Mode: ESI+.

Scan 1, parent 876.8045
57.0646;935
67.0535;1436 = C5H7+
69.0698;4851 = C5H9+
71.0806;1028
74.0962;10000
81.0662;1753
85.0999;1838 = C6H13+
100.1127;4460
137.1370;728
225.1290;873 = C16H17O+
239.2319;1962
277.2087;1367
603.5294;737 = C39H71O4+
862.0618;717
-> Ion formula probably C55H106NO6+. (p = 0.89). Retention 2013 s.

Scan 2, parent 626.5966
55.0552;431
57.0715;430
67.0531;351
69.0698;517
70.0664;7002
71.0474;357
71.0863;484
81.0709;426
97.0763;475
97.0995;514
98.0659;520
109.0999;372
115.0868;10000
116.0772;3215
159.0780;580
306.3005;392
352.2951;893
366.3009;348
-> Fragments with one fitting formula: 115.0868 C5H11N2O+, 97.0995 C7H13+, 70.0664 C4H8N+, 69.0698 C5H9+. Retention 2026 s.

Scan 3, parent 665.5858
57.0329;319
67.0548;480 = C5H7+
70.0660;10000 = C4H8N+
97.0946;792
109.0952;572
113.0695;541 = C5H9N2O+
115.0863;7646 = C5H11N2O+
116.0681;621
121.1024;569 = C9H13+
141.0644;866 = C6H9N2O2+
190.1184;1010
198.1173;668
280.2649;795 = C18H34NO+
365.3152;307
377.3604;387
378.3085;522
-> Ion C40H77N2O5+, likely [M+H]+ of C40H76N2O5; structure open. (p = 0.82). Retention 2030 s.
Ranked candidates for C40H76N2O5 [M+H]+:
18% CCCCCCCCCCCCCC(CC(=O)NC(CCCN)C(=O)O)OC(=O)CCCCCCCCCC1CC1CCCCCC
5% CCCCCCCCCC=CCCCCCCCC(=O)OC(CCCCCCCC)CCCCCCC(=O)NC(CCCN)C(=O)O
3% CCCCCCCCC=CCCCC(CCCCCCCC(=O)NC(CCCN)C(=O)O)OC(=O)CCCCCCCCCCCC
74% not listed

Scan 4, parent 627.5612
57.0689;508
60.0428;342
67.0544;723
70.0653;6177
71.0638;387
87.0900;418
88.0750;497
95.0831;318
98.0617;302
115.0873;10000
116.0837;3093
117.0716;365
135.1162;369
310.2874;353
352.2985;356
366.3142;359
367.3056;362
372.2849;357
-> Ion formula probably C37H73N2O5+. The selected precursor is its M+2 isotope peak. (p = 0.66). Retention 2025 s.

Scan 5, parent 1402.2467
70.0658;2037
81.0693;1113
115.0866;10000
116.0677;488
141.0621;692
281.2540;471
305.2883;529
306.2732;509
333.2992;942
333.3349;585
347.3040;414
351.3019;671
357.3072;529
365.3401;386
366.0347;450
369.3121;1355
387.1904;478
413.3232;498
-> Fragments with one fitting formula: 115.0866 C5H11N2O+, 70.0658 C4H8N+. Retention 2034 s.

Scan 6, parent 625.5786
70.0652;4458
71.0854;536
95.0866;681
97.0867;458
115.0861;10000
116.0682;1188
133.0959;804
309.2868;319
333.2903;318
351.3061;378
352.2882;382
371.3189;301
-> Fragments with one fitting formula: 133.0959 C5H13N2O2+, 115.0861 C5H11N2O+, 95.0866 C7H11+, 71.0854 C5H11+, 70.0652 C4H8N+. Retention 2015 s.

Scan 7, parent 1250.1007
70.0652;5093 = C4H8N+
95.0990;1565
113.0701;3813 = C5H9N2O+
115.0892;10000
115.1495;704 = C8H19+
116.0685;3467
121.0976;2571 = C4H13N2O2+
161.1307;1442
237.2183;2605
333.2734;992 = C17H37N2O4+
333.9385;726
347.2934;1886
351.3058;5186 = C26H39+
352.3011;1837 = C25H38N+
357.3050;3198 = C22H37N4+
369.3183;845 = C26H41O+
617.1823;1971
625.5370;938
-> Composition C74H145N4O10+; not identified further. This ion alone may not settle the call. (p = 0.98). Retention 2014 s.

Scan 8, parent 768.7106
57.0711;10000 = C4H9+
69.0689;1131 = C5H9+
71.0850;5815 = C5H11+
81.0706;6167 = C6H9+
95.0811;537
97.0983;1497
99.0770;2529
99.1103;2622
101.0618;3447
109.0954;3042
123.1138;640
137.1353;764
154.0865;1903 = C8H12NO2+
258.1382;5059
321.1695;687
523.4893;1753
551.5032;320
750.6331;2262
-> Ion formula probably C47H94NO6+. Retention 2008 s.

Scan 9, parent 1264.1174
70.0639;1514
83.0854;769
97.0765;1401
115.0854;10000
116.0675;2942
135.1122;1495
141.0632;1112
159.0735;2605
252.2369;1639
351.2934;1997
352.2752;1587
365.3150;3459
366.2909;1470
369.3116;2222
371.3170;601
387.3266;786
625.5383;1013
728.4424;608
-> Fragments with one fitting formula: 115.0854 C5H11N2O+, 83.0854 C6H11+, 70.0639 C4H8N+. Retention 2037 s.

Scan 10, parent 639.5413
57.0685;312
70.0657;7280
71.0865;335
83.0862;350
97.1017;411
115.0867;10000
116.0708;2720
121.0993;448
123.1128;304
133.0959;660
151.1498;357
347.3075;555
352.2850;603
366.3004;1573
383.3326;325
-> Fragments with one fitting formula: 133.0959 C5H13N2O2+, 116.0708 C5H10NO2+, 115.0867 C5H11N2O+, 70.0657 C4H8N+. Retention 2036 s.

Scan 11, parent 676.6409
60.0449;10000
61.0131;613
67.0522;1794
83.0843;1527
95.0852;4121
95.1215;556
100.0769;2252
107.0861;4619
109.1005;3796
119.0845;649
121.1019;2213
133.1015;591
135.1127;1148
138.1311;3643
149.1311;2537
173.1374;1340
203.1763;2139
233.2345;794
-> Fragments with one fitting formula: 121.1019 C9H13+, 83.0843 C6H11+, 60.0449 C2H6NO+. Retention 2023 s.

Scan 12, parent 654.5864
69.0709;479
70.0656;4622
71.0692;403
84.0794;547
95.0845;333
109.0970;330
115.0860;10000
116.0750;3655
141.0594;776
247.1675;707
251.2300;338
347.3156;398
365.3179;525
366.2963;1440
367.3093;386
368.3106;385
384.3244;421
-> Fragments with one fitting formula: 115.0860 C5H11N2O+, 84.0794 C5H10N+, 70.0656 C4H8N+. Retention 2035 s.

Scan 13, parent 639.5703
57.0703;704 = C4H9+
69.0684;1073 = C5H9+
70.0654;6416 = C4H8N+
95.0857;450 = C7H11+
97.0976;499
111.1134;514
115.0867;10000 = C5H11N2O+
116.0723;1959 = C5H10NO2+
133.0945;649
141.0630;439
333.2822;550 = C22H37O2+
351.3038;344
352.2832;425 = C21H38NO3+
366.2992;491 = C22H40NO3+
-> Ion C38H75N2O5+, likely [M+H]+ of C38H74N2O5; structure open. Class: Carboxylic acids and derivatives. (p = 0.95). Retention 2038 s.
Ranked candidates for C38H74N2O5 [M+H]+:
8% CCCCCCCCCCCCCCCCC(=O)OC(CCCCCCCCCCCCC)CC(=O)NC(CCCN)C(=O)O (in silico)
3% CCCCCCCCCCCCCCCCC(=O)OC(CCCCCCCC)CCCCCCC(=O)NC(CCCN)C(=O)O
3% CC(C)CCCCCCCCCCCCCC(=O)OC(CCCCCCCCCCC(C)C)CC(=O)NC(CCCN)C(=O)O (in silico)
86% not listed

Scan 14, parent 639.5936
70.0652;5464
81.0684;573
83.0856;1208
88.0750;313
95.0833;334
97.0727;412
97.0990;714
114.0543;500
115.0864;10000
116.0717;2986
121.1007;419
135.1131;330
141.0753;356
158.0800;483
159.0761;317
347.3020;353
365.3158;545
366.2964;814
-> Fragments with one fitting formula: 116.0717 C5H10NO2+, 115.0864 C5H11N2O+, 83.0856 C6H11+, 70.0652 C4H8N+. Retention 2024 s.

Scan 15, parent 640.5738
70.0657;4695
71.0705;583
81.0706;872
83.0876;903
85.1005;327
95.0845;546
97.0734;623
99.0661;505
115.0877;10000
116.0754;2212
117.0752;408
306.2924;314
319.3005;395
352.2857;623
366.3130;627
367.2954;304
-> Fragments with one fitting formula: 115.0877 C5H11N2O+, 81.0706 C6H9+, 70.0657 C4H8N+. Retention 2026 s.

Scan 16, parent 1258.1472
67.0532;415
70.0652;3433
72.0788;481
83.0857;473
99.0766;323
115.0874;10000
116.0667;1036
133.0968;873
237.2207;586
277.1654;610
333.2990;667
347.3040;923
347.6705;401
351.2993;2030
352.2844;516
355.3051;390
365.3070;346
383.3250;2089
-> Fragments with one fitting formula: 115.0874 C5H11N2O+, 70.0652 C4H8N+. Retention 2002 s.

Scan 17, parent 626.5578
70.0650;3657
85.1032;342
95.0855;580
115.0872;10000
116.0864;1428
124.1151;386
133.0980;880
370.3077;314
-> Tentatively 5-amino-2-(9-undecanoyloxyhenicosanoylamino)pentanoic acid, CCCCCCCCCCCCC(CCCCCCCC(=O)NC(CCCN)C(=O)O)OC(=O)CCCCCCCCCC or a related isomer (C37H72N2O5, [M+H]+). Class: Carboxylic acids and derivatives. The selected precursor is its M+1 isotope peak. (p = 0.52). Retention 2015 s.

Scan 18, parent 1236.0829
67.0575;2275
70.0646;2522 = C4H8N+
109.0976;330
115.0851;10000 = C5H11N2O+
116.0706;2891 = C5H10NO2+
161.1255;469
219.2120;1562 = C16H27+
255.0246;316
311.3146;368
333.3043;1172
334.2860;880
336.1959;333
338.2592;577
351.2952;1124
352.2929;942
366.3020;2629 = C22H40NO3+
369.3272;2267 = C25H41N2+
611.5394;755
-> Tentatively the lipid HexCer 72:8;O2 (C78H139NO8, [M+NH4]+). (p = 0.53). Retention 2030 s.

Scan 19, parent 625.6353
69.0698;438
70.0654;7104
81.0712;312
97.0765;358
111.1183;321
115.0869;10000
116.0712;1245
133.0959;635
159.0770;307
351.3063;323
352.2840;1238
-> Fragments with one fitting formula: 133.0959 C5H13N2O2+, 116.0712 C5H10NO2+, 115.0869 C5H11N2O+, 70.0654 C4H8N+. Retention 2026 s.

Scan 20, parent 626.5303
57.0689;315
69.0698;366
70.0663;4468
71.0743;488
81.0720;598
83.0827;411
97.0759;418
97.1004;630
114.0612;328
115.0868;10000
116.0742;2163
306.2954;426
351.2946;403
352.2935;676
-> Fragments with one fitting formula: 115.0868 C5H11N2O+, 97.1004 C7H13+, 70.0663 C4H8N+. Retention 2036 s.

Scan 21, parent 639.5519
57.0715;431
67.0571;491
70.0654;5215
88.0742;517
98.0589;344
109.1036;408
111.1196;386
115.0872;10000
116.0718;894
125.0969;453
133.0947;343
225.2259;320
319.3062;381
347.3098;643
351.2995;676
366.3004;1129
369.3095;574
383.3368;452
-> Fragments with one fitting formula: 116.0718 C5H10NO2+, 115.0872 C5H11N2O+, 88.0742 C4H10NO+, 70.0654 C4H8N+. Retention 2023 s.

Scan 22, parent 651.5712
55.0557;313
69.0688;1156 = C5H9+
77.0323;350
81.0683;360
88.0747;358
95.0843;944 = C7H11+
115.0862;10000 = C5H11N2O+
116.0665;495
121.1026;454 = C9H13+
123.1152;487 = C9H15+
133.0969;1333 = C5H13N2O2+
135.1178;1169 = C10H15+
141.0690;403 = C11H9+
147.1178;1321 = C11H15+
335.3026;843 = C21H39N2O+
365.3236;844
-> Ion C39H75N2O5+, likely [M+H]+ of C39H74N2O5; structure open. This scan alone may not settle the call. (p = 0.79). Retention 2022 s.
Ranked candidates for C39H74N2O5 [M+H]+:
11% CCCCCCC=CCCCCCCCC(=O)OC(CCCCCCCCC)CCCCCCCC(=O)NC(CCCN)C(=O)O
3% CCCCCCCCC=CCCCC(CCCCCCCC(=O)NC(CCCN)C(=O)O)OC(=O)CCCCCCCCCCC
86% not listed

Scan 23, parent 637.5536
70.0656;7935 = C4H8N+
71.0864;866 = C5H11+
86.0565;509
95.0845;1027 = C7H11+
97.0980;986
98.0569;685
115.0869;10000 = C5H11N2O+
116.0391;505
133.1002;917 = C10H13+
157.0895;781
159.0708;835
163.1412;616
305.2937;551 = C20H37N2+
317.2892;814
333.2871;588
365.3137;737 = C22H41N2O2+
366.3092;696
369.3054;693
-> Ion C38H73N2O5+, likely [M+H]+ of C38H72N2O5; structure open. (p = 0.92). Retention 2026 s.
Ranked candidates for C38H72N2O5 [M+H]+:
17% CCCCCCCCC=CC(CCCCCCC(=O)NC(CCCN)C(=O)O)OC(=O)CCCCCCCCCCCCCC
6% CCCCCCC=CCCCCCCCC(=O)OC(CCCCCCCC)CCCCCCCC(=O)NC(CCCN)C(=O)O
77% not listed

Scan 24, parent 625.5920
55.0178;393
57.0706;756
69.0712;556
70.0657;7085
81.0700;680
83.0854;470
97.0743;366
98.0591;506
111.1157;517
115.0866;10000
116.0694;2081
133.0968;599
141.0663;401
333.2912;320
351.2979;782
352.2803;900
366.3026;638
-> Ranked ion formulas (unconfirmed): C38H77N2O4+, score 0.13. Fragments with one fitting formula: 116.0694 C5H10NO2+, 115.0866 C5H11N2O+, 111.1157 C8H15+, 70.0657 C4H8N+, 69.0712 C5H9+, 57.0706 C4H9+. Retention 2018 s.

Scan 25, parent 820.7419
55.0547;2676 = C4H7+
69.0727;5244
70.0654;3967
71.0496;2489 = C4H7O+
71.0815;1672
79.0525;3010 = C6H7+
81.0714;4836 = C6H9+
83.0865;3508 = C6H11+
93.0687;10000 = C7H9+
95.0858;7026 = C7H11+
121.1015;4304 = C9H13+
123.1159;6201 = C9H15+
137.1313;2047 = C10H17+
285.2370;1726
311.2472;2534
549.4877;2466 = C35H65O4+
577.5199;2097 = C37H69O4+
603.7432;1692
-> Ion formula probably C51H98NO6+. (p = 0.75). Retention 2028 s.

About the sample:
Species: Streptomyces sp.
MS platform: 6530A Q-TOF LC/MS
Sample metadata: latitude and longitude as deposited: 26.59 N, 102.03 W; strain: CC228A
Study: Mexican Actinobacterial Isolates
